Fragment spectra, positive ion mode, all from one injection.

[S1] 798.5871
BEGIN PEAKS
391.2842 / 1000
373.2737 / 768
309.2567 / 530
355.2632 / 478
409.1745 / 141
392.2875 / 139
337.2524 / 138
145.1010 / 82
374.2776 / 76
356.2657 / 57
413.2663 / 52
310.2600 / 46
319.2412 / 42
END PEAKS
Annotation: Likely 12-Ketolithocholic acid, CC(CCC(=O)O)C1CCC2C3CCC4CC(O)CCC4(C)C3CC(=O)C12C or a close isomer (C24H38O4, [2M+NH4]+). Another ion of the same compound would help confirm this. RT 3.8 min.

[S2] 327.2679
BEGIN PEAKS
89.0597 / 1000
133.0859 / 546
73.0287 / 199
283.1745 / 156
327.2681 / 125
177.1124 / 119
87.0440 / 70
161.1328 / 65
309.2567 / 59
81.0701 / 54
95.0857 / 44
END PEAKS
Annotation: Ion formula C23H35O+; adduct and structure open. A better scan would help confirm this. Some main peaks are unassigned, so the spectrum may be mixed. RT 3.6 min.

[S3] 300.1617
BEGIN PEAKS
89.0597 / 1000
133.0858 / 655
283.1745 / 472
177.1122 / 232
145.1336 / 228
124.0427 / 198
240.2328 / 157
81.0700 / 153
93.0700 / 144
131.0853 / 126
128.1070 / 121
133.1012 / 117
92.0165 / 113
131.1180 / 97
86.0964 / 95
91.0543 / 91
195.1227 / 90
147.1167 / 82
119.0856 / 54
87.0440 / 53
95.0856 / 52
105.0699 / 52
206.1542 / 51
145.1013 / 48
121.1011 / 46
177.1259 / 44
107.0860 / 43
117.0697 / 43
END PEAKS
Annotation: Fragments with one fitting formula: 93.0700 C7H9+, 89.0597 C4H9O2+, 81.0700 C6H9+. Often a marker: 89.0597 (polyethylene glycol unit); isomers are possible. RT 3.6 min.

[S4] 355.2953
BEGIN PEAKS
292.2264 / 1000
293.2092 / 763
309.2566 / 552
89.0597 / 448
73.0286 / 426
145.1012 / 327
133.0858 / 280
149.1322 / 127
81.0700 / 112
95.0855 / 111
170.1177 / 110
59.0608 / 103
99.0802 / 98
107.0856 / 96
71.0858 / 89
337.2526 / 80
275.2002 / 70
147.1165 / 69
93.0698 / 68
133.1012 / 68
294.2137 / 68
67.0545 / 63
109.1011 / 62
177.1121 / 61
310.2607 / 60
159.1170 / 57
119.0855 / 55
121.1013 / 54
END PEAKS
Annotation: Fragments with one fitting formula: 145.1012 C11H13+, 89.0597 C4H9O2+, 73.0286 C3H5O2+. Often a marker: 89.0597 (polyethylene glycol unit); isomers are possible. RT 3.8 min.

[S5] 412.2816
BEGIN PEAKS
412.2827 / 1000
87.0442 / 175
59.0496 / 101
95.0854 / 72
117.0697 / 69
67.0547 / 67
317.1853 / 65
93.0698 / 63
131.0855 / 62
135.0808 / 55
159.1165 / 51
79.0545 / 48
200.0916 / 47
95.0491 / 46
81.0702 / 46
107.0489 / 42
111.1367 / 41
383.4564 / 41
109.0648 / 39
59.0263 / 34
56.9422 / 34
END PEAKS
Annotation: Fragments with one fitting formula: 95.0854 C7H11+, 87.0442 C4H7O2+, 59.0496 C3H7O+. Tentative formulas, best first: C19H43NO6P+ (79% of fragment height). RT 3.2 min.

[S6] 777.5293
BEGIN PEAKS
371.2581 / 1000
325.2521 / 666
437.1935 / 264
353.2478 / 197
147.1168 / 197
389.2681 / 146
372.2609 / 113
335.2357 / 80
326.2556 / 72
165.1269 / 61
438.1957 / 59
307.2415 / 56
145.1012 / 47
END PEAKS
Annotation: Tentative composition C48H73O8+. A better scan would help confirm this. RT 3.8 min.

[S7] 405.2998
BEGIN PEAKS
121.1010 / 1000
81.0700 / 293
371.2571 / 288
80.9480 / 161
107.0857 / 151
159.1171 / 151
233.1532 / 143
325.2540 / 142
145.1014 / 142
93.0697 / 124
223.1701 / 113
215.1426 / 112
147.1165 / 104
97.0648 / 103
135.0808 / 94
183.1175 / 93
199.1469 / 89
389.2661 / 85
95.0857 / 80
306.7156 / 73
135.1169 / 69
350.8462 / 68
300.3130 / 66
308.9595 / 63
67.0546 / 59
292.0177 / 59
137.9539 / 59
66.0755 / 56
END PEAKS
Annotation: Fragments: 371.2571 C24H35O3+, 121.1010 C9H13+, 107.0857 C8H11+, 81.0700 C6H9+. Ion C25H41O4+, likely [M+H]+ of C25H40O4; structure open. RT 4.2 min.

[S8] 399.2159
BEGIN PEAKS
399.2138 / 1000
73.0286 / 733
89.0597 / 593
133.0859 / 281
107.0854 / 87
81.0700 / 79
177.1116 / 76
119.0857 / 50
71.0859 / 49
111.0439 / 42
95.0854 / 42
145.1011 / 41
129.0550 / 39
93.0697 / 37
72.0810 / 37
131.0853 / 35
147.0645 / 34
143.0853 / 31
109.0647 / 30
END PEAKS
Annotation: Fragments with one fitting formula: 133.0859 C6H13O3+, 89.0597 C4H9O2+, 73.0286 C3H5O2+. Often a marker: 133.0859 (polyethylene glycol unit), 89.0597 (polyethylene glycol unit); isomers are possible. Tentative formulas, best first: C24H31O5+ (94% of fragment height). RT 3.8 min.

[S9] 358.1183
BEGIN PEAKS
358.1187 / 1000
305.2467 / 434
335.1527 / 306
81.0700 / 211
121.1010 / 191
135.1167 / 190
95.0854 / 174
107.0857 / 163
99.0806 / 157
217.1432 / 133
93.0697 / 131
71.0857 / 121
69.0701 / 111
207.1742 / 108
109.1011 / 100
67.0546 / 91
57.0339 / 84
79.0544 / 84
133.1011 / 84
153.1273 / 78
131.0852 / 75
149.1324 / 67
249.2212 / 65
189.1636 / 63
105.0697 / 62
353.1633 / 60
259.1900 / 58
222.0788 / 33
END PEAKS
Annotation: Fragments with one fitting formula: 135.1167 C10H15+, 121.1010 C9H13+, 81.0700 C6H9+. RT 4.1 min.

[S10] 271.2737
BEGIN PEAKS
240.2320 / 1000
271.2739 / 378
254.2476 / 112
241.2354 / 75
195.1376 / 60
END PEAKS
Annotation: Mass differences fit NH3 to 254.2476, CH5N to 240.2320. Fragments: 254.2476 C16H32NO+, 240.2320 C15H30NO+. [M+H]+ of C16H34N2O; a weak lead is N-[3-(methylamino)propyl]dodecanamide, CCCCCCCCCCCC(=O)NCCCNC or something close to it. RT 3.4 min.
Candidates for C16H34N2O [M+H]+, with the chance of each: 0.66 N-[3-(methylamino)propyl]dodecanamide, CCCCCCCCCCCC(=O)NCCCNC; 0.34 none of these

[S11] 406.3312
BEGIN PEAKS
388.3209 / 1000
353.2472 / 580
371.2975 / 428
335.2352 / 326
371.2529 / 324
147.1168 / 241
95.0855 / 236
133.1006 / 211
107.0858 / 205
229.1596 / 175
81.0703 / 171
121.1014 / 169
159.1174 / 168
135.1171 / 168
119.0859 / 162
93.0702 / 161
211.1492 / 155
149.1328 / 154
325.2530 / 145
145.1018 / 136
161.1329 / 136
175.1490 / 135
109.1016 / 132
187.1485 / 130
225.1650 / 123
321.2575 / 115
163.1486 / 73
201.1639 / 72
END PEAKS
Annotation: Mass differences fit H2O to 388.3209. Ion C25H44NO3+, likely [M+H]+ of C25H43NO3; structure open. Likely class: Steroids and steroid derivatives. A better scan would help confirm this. RT 3.6 min.
Candidates for C25H43NO3 [M+H]+, with the chance of each: 0.11 CNC(=O)CCC(C)C1CCC2C3CCC4CC(O)CCC4(C)C3CC(O)C12C (in silico); 0.89 none of these

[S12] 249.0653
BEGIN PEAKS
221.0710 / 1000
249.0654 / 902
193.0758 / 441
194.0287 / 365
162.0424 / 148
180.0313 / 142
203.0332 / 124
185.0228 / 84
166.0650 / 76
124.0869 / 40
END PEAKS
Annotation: Mass differences fit CO to 221.0710. Tentative composition C15H9N2O2+. Another ion of the same compound would help confirm this. RT 3.1 min.

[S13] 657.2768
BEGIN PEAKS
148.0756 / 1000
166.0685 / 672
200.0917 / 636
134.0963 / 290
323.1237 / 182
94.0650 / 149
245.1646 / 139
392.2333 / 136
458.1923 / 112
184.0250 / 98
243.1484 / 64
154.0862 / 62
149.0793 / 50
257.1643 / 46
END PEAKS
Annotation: Fragments with one fitting formula: 134.0963 C9H12N+, 94.0650 C6H8N+. RT 3.4 min.

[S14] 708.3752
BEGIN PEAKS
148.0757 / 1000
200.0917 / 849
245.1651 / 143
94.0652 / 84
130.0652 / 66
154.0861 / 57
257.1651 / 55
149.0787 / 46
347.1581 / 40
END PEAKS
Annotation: Fragments with one fitting formula: 130.0652 C9H8N+, 94.0652 C6H8N+. RT 3.4 min.

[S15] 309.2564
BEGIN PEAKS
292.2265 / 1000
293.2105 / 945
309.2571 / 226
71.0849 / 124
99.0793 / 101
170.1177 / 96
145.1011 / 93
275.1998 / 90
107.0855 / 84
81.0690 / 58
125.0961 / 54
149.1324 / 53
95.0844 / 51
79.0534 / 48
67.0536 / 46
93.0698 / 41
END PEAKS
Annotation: Tentative composition C23H33+. May be an in-source fragment. RT 3.8 min.

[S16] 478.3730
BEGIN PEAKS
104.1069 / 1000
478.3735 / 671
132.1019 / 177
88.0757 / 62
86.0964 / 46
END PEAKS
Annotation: Fragments with one fitting formula: 132.1019 C6H14NO2+, 104.1069 C5H14NO+, 88.0757 C4H10NO+. Often a marker: 104.1069 (choline); isomers are possible. Tentative formulas, best first: C25H52NO7+ (78% of fragment height). RT 4.0 min.

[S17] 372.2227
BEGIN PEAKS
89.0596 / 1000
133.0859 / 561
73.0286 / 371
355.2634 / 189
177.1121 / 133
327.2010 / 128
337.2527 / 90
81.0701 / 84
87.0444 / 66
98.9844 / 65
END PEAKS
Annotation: Mass differences fit CH3NO to 327.2010. Ion C15H34NO9+, likely [M+NH4]+ of C15H30O9; structure open. Likely class: Carboxylic acids and derivatives. A better scan would help confirm this. RT 3.7 min.
Candidates for C15H30O9 [M+NH4]+, with the chance of each: 0.20 O=COCCOCCOCCOCCOCCOCCOCCO (in silico); 0.05 O=C(O)CCOCCOCCOCCOCCOCCOCCO; 0.75 none of these

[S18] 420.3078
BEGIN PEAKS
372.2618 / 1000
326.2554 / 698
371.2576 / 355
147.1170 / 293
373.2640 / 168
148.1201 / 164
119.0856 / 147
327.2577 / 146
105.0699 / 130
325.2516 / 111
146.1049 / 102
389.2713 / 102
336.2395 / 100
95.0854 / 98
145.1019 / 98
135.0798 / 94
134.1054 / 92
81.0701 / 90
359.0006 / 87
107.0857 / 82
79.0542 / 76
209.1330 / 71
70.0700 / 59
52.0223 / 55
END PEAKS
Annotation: Fragments with one fitting formula: 147.1170 C11H15+, 119.0856 C9H11+, 105.0699 C8H9+. RT 3.8 min.

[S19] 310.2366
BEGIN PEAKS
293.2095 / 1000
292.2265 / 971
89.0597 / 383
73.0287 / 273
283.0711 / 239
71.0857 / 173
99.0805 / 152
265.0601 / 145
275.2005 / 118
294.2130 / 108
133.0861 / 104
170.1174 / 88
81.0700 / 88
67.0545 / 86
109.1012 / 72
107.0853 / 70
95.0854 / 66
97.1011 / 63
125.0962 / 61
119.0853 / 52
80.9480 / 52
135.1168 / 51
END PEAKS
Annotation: Mass differences fit NH3 to 293.2095, H2O to 292.2265, H2O + NH3 to 275.2005. Tentative composition C18H32NO3+. A better scan would help confirm this. RT 3.7 min.

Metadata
Source given for the study: environmental samples
Mass spectrometer: Q Exactive
Preparation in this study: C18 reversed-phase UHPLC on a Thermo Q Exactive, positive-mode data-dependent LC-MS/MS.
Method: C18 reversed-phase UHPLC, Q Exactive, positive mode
Project: EMP 500 Metabolomics
Tags: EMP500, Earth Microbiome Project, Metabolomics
